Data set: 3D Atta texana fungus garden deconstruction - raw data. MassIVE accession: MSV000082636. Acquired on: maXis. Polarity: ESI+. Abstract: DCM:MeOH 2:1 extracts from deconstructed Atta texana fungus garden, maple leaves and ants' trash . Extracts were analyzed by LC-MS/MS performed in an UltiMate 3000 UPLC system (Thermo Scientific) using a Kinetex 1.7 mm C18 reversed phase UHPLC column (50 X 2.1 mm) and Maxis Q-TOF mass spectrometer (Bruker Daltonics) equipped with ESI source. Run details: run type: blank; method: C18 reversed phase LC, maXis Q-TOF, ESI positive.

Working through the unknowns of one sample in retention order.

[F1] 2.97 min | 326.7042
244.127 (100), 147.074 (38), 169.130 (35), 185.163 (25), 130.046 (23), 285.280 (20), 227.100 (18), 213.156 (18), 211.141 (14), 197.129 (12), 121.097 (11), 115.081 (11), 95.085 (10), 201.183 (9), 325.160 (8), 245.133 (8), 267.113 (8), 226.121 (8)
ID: Low-mass fragments fit 121.097 C4H13N2O2+, 95.085 C7H11+.

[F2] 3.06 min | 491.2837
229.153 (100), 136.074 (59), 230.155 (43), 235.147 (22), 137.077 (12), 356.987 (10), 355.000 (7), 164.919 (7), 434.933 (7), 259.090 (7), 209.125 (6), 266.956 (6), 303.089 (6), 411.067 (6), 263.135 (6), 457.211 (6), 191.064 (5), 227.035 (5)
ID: Main product ions: 235.147 C18H19+, 209.125 C6H17N4O4+. Ion C25H39N4O6+, likely [M+H]+ of C25H38N4O6; structure open. Estimated probability 0.83.
Ranked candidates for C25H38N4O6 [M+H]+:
  tyrosyl-l-valyl-l-prolyl-l-leucine, CC(C)CC(NC(=O)C1CCCN1C(=O)C(NC(=O)C(N)Cc1ccc(O)cc1)C(C)C)C(=O)O (0.16)
  CCC(C)C(NC(=O)C1CCCN1C(=O)C(NC(=O)C(N)Cc1ccc(O)cc1)C(C)C)C(=O)O (in silico) (0.04)
  none of these (0.80)

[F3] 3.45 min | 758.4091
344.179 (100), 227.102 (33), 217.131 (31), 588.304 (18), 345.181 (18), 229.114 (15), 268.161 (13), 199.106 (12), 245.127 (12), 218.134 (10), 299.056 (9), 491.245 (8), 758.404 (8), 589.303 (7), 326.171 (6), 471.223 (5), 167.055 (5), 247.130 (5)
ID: Assigned ions: 268.161 C8H22N5O5+, 229.114 C5H17N4O6+, 227.102 C10H15N2O4+. Ion C37H56N7O10+, likely [M+H]+ of C37H55N7O10; structure open. Estimated probability 0.86.
Ranked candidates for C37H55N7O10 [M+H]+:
  CC(NC(=O)C(N)C(C)C)C(=O)N1CCCC1C(=O)NC(Cc1ccccc1)C(=O)N1CCCC1C(=O)NC(CCC(=O)O)C(=O)NC(C(=O)O)C(C)C (in silico) (0.22)
  none of these (0.78)

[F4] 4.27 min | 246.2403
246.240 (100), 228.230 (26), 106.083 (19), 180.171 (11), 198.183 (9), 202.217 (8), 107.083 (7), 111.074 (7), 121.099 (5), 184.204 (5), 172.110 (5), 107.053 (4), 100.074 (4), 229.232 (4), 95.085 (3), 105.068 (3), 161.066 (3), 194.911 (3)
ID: Mass differences fit H2O to 228.230.

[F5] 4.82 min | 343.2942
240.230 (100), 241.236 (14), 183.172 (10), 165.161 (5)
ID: Ion formula probably C19H39N2O3+. This scan alone may not settle the call. Some main peaks are unassigned, so the spectrum may be mixed.

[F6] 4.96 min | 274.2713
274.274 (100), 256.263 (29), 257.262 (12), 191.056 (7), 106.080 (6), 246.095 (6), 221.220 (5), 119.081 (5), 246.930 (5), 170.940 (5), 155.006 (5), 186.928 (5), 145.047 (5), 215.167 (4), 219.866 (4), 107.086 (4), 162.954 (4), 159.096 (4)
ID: Not annotated.

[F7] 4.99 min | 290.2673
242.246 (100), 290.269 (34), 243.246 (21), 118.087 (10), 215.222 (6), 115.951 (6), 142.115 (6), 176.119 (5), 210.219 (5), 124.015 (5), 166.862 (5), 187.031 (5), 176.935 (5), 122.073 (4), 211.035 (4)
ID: Ion formula probably C16H36NO3+. This scan alone may not settle the call.

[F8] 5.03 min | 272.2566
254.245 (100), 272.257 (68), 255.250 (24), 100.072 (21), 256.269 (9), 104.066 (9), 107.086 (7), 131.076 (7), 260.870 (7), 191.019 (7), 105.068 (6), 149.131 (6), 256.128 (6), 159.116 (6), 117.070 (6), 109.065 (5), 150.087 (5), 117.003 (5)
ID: Ion formula C16H34NO2+; adduct and structure open. This scan alone may not settle the call.

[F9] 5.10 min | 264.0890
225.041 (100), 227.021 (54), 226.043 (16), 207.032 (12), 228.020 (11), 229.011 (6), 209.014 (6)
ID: Likely siloxane background ion. Estimated probability 0.95.

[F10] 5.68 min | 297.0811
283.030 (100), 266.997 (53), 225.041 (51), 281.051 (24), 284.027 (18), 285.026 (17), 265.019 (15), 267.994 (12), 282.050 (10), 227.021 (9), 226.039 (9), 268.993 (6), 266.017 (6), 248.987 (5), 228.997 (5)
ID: Likely siloxane background ion. This scan alone may not settle the call. Estimated probability 0.91.

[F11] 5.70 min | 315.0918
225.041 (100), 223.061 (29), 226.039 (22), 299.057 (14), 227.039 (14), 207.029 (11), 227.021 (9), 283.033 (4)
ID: Likely siloxane background ion. Estimated probability 0.95.

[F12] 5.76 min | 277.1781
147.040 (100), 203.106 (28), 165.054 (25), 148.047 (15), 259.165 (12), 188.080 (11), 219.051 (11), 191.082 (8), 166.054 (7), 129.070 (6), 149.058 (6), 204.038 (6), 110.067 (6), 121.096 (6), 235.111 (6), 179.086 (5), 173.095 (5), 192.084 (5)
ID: Ion formula C17H25O3+; adduct and structure open. This scan alone may not settle the call. Some main peaks are unassigned, so the spectrum may be mixed.

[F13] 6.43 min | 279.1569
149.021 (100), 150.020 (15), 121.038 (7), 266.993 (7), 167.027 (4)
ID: Ion formula C16H23O4+; adduct and structure open. This scan alone may not settle the call. Some main peaks are unassigned, so the spectrum may be mixed.

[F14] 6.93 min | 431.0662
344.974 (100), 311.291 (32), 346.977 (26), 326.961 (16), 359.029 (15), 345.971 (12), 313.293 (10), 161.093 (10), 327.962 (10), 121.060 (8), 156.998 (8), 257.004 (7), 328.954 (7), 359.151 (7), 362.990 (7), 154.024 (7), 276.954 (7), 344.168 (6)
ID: Likely inorganic or metal-containing ion. This scan alone may not settle the call. Estimated probability 0.59.

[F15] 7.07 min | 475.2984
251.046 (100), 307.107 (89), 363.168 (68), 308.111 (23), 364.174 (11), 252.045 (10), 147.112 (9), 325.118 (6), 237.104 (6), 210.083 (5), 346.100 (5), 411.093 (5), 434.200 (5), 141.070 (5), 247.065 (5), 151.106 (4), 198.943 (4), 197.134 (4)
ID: Ion formula probably C28H44O4P+. This scan alone may not settle the call.

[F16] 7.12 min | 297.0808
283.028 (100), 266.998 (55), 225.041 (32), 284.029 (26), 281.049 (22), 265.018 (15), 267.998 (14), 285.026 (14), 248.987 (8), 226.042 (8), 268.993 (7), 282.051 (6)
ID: Likely metal adduct ion. This scan alone may not settle the call. Estimated probability 0.70.

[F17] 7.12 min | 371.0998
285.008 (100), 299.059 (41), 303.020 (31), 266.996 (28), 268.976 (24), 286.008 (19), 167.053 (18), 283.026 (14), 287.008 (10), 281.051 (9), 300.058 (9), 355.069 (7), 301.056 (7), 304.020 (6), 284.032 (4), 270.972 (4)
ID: Likely siloxane background ion. Estimated probability 0.95.

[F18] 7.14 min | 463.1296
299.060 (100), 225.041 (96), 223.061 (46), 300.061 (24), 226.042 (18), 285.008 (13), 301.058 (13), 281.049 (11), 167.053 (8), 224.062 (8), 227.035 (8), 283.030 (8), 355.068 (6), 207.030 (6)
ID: Unassigned.

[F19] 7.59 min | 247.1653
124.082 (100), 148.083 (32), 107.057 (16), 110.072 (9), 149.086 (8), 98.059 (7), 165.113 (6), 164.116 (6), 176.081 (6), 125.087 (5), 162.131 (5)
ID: Ion formula C12H19N6+; adduct and structure open. This scan alone may not settle the call. Some main peaks are unassigned, so the spectrum may be mixed.

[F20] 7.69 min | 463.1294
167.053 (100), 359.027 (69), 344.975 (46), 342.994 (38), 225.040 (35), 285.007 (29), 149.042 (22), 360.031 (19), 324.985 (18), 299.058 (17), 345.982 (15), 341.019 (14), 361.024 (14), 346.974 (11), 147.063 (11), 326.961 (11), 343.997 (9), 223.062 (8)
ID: Likely siloxane background ion. Estimated probability 0.95.

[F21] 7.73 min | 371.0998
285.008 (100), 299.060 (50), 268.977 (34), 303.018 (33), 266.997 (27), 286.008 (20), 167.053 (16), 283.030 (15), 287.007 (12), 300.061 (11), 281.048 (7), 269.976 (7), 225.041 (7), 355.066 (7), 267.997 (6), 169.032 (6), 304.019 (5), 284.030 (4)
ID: Likely siloxane background ion. Estimated probability 0.95.

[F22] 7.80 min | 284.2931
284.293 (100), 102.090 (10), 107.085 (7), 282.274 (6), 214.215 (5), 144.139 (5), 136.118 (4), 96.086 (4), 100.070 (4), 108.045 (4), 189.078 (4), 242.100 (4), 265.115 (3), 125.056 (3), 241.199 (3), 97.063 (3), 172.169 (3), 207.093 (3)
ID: Ion formula C18H38NO+; adduct and structure open. This scan alone may not settle the call.

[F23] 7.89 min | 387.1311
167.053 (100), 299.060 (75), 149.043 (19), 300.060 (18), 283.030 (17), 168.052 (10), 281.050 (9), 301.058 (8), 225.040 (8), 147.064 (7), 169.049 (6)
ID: Likely siloxane background ion. Estimated probability 0.95.

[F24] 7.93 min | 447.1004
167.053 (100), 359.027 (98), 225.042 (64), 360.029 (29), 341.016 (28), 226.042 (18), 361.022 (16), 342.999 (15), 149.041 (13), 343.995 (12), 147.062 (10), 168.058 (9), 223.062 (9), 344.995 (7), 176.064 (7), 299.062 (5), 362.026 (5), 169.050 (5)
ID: Likely siloxane background ion. Estimated probability 0.95.

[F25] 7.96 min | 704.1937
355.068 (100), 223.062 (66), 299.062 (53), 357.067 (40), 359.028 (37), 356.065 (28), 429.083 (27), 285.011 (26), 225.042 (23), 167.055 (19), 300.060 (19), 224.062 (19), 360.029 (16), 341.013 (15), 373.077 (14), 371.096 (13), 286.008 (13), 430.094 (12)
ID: Likely siloxane background ion. Estimated probability 0.95.
